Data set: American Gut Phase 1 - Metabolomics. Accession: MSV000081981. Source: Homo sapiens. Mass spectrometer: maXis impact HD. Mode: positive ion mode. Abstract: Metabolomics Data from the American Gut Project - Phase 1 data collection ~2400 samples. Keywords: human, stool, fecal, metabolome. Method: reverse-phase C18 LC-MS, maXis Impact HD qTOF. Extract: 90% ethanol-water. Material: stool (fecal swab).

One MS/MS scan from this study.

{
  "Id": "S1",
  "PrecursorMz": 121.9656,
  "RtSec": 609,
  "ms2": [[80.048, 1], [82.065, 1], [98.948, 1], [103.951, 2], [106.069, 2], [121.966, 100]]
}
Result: Likely inorganic or metal-containing ion. This scan alone may not settle the call.
